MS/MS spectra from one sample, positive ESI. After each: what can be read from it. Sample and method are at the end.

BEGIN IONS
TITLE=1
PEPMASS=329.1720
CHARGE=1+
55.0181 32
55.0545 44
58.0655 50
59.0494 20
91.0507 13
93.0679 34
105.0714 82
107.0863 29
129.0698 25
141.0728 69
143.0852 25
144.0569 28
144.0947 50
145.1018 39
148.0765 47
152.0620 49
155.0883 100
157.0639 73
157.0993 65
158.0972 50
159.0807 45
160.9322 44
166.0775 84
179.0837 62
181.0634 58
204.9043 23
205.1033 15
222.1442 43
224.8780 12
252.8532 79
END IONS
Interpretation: Ion formula probably C18H26NaO4+. Retention time: 6.9 min.

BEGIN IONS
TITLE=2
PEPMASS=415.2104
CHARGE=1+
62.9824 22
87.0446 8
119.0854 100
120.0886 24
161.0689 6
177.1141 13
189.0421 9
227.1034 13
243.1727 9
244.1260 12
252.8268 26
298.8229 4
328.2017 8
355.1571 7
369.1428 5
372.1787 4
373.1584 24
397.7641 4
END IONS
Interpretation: Ion formula probably C24H31O6+. Some main peaks are unassigned, so the spectrum may be mixed. Retention time: 6.9 min.

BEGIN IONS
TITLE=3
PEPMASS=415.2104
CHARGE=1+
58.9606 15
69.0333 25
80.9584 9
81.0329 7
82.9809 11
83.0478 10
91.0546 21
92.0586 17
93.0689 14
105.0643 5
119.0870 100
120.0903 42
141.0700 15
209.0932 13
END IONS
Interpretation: Ion formula probably C24H31O6+. Retention time: 6.9 min.

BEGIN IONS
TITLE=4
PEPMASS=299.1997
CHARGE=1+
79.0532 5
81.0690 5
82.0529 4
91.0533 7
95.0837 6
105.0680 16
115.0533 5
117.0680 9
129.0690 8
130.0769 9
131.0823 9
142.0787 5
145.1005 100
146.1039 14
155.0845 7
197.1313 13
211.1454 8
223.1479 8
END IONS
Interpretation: The ion is C20H27O2+. A better scan would help confirm this. Retention time: 6.9 min.
Peak formulas, by exact mass: 145.1005: C11H13+; 223.1479: C17H19+ (loss of C3H8O2)

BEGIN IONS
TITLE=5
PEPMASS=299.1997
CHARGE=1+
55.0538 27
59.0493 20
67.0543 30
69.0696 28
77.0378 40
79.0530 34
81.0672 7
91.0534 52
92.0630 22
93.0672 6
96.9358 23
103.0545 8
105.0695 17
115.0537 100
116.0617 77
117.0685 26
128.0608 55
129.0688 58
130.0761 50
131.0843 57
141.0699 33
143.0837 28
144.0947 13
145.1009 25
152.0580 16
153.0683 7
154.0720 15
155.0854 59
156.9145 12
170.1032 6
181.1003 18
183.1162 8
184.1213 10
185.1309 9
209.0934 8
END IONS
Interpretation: The ion is C20H27O2+. A better scan would help confirm this. Retention time: 6.9 min.
Peak formulas, by exact mass: 55.0538: C4H7+; 59.0493: C3H7O+; 67.0543: C5H7+; 69.0696: C5H9+; 77.0378: C6H5+; 91.0534: C7H7+; 92.0630: C7H8+•; 103.0545: C8H7+; 105.0695: C8H9+; 115.0537: C9H7+; 116.0617: C9H8+•; 141.0699: C11H9+; 145.1009: C11H13+; 155.0854: C12H11+; 183.1162: C14H15+
Structure candidates, most likely first: CC(C)(O)c1ccc2c(c1)CCC1C(C)(C(=O)O)CCCC21C as [M+H-H2O]+ (0.30); CC1CC2C3C=CC4=CC(=O)CCC4(C)C3CCC2(C)C1=O as [M+H]+ (0.11); CC(C)=CCC=C(C)C1C=CC2(C=O)C3CC(=O)C(C3C)C12 as [M+H]+ (0.04); not listed (0.55)

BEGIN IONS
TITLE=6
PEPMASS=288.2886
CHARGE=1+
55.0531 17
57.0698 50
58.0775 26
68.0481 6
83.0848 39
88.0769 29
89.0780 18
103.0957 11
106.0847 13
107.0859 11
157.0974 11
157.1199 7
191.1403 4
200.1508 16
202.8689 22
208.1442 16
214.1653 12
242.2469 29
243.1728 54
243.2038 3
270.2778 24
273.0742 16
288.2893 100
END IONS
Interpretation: The ion is C17H38NO2+. Retention time: 6.9 min.

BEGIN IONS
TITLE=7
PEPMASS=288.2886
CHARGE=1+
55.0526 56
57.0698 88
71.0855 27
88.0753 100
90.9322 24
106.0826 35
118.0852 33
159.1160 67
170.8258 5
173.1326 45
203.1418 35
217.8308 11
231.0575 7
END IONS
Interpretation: The ion is C17H38NO2+. Some main peaks are unassigned, so the spectrum may be mixed. Retention time: 6.9 min.

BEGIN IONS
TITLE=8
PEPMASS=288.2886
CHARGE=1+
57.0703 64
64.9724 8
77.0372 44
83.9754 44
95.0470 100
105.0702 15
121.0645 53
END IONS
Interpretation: Ion formula probably C17H38NO2+. Retention time: 6.9 min.

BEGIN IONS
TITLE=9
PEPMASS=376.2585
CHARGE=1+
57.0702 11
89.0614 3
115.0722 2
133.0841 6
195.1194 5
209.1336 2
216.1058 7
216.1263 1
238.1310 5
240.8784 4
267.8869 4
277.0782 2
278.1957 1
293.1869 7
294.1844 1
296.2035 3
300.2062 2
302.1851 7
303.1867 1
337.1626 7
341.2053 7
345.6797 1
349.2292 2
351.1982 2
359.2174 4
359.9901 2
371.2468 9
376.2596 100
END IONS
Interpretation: Ion formula probably C21H34N3O3+. A better scan would help confirm this. Retention time: 6.9 min.

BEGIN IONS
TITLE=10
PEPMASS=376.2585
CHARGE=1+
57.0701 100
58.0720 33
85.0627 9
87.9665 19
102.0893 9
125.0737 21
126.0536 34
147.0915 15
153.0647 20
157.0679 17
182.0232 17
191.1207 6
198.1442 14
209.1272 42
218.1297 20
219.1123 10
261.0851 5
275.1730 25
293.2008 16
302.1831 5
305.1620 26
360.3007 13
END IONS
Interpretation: Ion formula probably C21H34N3O3+. Retention time: 6.9 min.

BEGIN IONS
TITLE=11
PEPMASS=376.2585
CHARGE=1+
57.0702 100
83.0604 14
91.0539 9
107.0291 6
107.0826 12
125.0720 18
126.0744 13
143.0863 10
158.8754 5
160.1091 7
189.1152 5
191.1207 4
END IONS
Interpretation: Ion C21H34N3O3+, likely [M+H]+ of C21H33N3O3; structure open. A better scan would help confirm this. Retention time: 6.9 min.
Peak formulas, by exact mass: 57.0702: C4H9+; 83.0604: C4H7N2+; 91.0539: C7H7+; 107.0826: C3H11N2O2+; 125.0720: C6H9N2O+; 143.0863: C11H11+; 160.1091: C6H14N3O2+
Structure candidates for C21H33N3O3 [M+H]+, most likely first: CC(C)(C)C(=O)Nc1cc(NC(=O)C(C)(C)C)cc(NC(=O)C(C)(C)C)c1 (0.19); not listed (0.81)

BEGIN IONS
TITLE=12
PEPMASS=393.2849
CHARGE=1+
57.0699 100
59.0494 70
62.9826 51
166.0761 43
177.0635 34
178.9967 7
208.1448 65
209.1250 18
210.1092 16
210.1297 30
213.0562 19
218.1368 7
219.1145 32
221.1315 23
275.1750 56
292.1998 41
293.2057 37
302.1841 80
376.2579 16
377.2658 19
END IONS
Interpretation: Ion formula probably C21H37N4O3+. A better scan would help confirm this. Retention time: 6.9 min.

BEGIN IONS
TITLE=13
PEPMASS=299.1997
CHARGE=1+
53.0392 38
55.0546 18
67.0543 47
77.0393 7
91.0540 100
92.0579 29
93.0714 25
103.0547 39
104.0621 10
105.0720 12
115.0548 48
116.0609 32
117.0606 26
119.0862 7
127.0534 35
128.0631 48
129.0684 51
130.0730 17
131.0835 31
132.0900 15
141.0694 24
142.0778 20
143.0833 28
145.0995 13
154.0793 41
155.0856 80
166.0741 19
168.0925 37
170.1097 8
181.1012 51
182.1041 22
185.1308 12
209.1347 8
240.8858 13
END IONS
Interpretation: The ion is C20H27O2+. A better scan would help confirm this. Retention time: 6.9 min.
Peak formulas, by exact mass: 53.0392: C4H5+; 55.0546: C4H7+; 67.0543: C5H7+; 77.0393: C6H5+; 91.0540: C7H7+; 103.0547: C8H7+; 115.0548: C9H7+; 119.0862: C9H11+; 128.0631: C10H8+•; 141.0694: C11H9+; 142.0778: C11H10+•; 155.0856: C12H11+; 181.1012: C14H13+
Structure candidates, most likely first: CC(C)(O)c1ccc2c(c1)CCC1C(C)(C(=O)O)CCCC21C as [M+H-H2O]+ (0.30); CC1CC2C3C=CC4=CC(=O)CCC4(C)C3CCC2(C)C1=O as [M+H]+ (0.11); CC(C)=CCC=C(C)C1C=CC2(C=O)C3CC(=O)C(C3C)C12 as [M+H]+ (0.04); not listed (0.55)

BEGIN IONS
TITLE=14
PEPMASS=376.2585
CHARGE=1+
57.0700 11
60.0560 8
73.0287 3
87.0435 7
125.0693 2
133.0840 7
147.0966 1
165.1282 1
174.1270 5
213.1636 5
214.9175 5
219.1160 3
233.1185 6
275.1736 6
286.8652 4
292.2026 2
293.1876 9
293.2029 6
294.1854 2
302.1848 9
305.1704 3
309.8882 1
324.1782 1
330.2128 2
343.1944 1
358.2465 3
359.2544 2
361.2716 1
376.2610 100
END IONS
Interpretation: Ion C21H34N3O3+, likely [M+H]+ of C21H33N3O3; structure open. A better scan would help confirm this. Retention time: 6.9 min.
Peak formulas, by exact mass: 57.0700: C4H9+; 73.0287: C3H5O2+; 87.0435: C4H7O2+; 165.1282: C11H17O+; 174.1270: C12H16N+; 213.1636: C16H21+; 233.1185: C14H17O3+; 292.2026: C16H26N3O2+ (loss of C5H8O); 293.1876: C16H25N2O3+ (loss of C5H9N); 293.2029: C20H25N2+ (loss of CH9NO3); 294.1854: C20H24NO+ (loss of CH10N2O2); 376.2610: precursor
Structure candidates for C21H33N3O3 [M+H]+, most likely first: CC(C)(C)C(=O)Nc1cc(NC(=O)C(C)(C)C)cc(NC(=O)C(C)(C)C)c1 (0.19); not listed (0.81)

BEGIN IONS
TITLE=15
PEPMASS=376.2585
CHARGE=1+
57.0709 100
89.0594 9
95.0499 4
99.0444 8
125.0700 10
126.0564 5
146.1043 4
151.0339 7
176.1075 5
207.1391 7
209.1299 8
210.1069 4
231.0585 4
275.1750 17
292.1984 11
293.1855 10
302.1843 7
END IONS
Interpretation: Tentatively CC(C)(C)C(=O)Nc1cc(NC(=O)C(C)(C)C)cc(NC(=O)C(C)(C)C)c1 (C21H33N3O3, [M+H]+). A better scan would help confirm this. Retention time: 6.9 min.
Peak formulas, by exact mass: 57.0709: C4H9+; 95.0499: C6H7O+; 99.0444: C5H7O2+; 176.1075: C11H14NO+; 207.1391: C13H19O2+; 275.1750: C16H23N2O2+; 293.1855: C16H25N2O3+ (loss of C5H9N)
Structure candidates for C21H33N3O3 [M+H]+, most likely first: CC(C)(C)C(=O)Nc1cc(NC(=O)C(C)(C)C)cc(NC(=O)C(C)(C)C)c1 (0.52); not listed (0.48)

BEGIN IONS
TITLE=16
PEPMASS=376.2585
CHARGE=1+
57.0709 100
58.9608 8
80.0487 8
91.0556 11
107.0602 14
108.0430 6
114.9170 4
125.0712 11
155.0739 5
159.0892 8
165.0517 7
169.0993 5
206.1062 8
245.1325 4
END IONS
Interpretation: Tentatively CC(C)(C)C(=O)Nc1cc(NC(=O)C(C)(C)C)cc(NC(=O)C(C)(C)C)c1 (C21H33N3O3, [M+H]+). A better scan would help confirm this. Retention time: 6.9 min.
Peak formulas, by exact mass: 57.0709: C4H9+; 80.0487: C5H6N+; 107.0602: C6H7N2+; 125.0712: C6H9N2O+
Structure candidates for C21H33N3O3 [M+H]+, most likely first: CC(C)(C)C(=O)Nc1cc(NC(=O)C(C)(C)C)cc(NC(=O)C(C)(C)C)c1 (0.52); not listed (0.48)

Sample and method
Sample origin: Tolypocladium inflatum
Instrument: 6545 Q-TOF LC/MS
Preparation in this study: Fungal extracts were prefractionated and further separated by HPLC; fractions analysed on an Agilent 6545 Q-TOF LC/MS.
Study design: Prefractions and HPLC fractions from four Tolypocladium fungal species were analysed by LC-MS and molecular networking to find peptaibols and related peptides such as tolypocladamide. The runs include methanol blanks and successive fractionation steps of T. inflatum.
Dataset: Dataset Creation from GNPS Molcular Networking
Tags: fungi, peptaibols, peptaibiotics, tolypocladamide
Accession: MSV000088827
